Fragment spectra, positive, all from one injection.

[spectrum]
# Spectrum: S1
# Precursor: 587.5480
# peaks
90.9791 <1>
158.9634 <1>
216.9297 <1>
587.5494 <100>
Ion formula C36H72N2NaO2+; adduct and structure open. Another ion of the same compound would help confirm this. It comes off at 13.1 min.

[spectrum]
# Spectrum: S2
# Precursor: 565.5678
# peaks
281.2948 <17> = C18H37N2+
282.2792 <100> = C18H36NO+
283.2836 <17>
299.3035 <22>
309.3300 <11>
310.3096 <98> = C20H40NO+
311.3128 <19>
327.3384 <30> = C20H43N2O+
328.3431 <5>
565.5628 <15> = C36H73N2O2+ (precursor)
[M+H]+ of C36H72N2O2; a weak lead is N-[2-(hexadecanoylamino)ethyl]octadecanamide, CCCCCCCCCCCCCCCCCC(=O)NCCNC(=O)CCCCCCCCCCCCCCC or something close to it. Class: Fatty Acyls. Estimated probability 0.54. It comes off at 13.1 min.
Ranked candidates for C36H72N2O2 [M+H]+: N-[2-(hexadecanoylamino)ethyl]octadecanamide, CCCCCCCCCCCCCCCCCC(=O)NCCNC(=O)CCCCCCCCCCCCCCC 0.54; other 0.46

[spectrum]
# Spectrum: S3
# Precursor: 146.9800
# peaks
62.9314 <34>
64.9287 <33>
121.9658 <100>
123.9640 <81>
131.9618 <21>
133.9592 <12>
Reads as inorganic or metal-containing ion. Estimated probability 0.80. It comes off at 13.1 min.

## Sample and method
Mass spectrometer: maXis
Run type: blank
Method: C18 RP-UHPLC, positive mode, maXis Impact
Dataset: GFOP - Food - Plate8 normalLQ
Keywords: Global FoodOmics, GFOP, food, beverage, liquid, metabolome
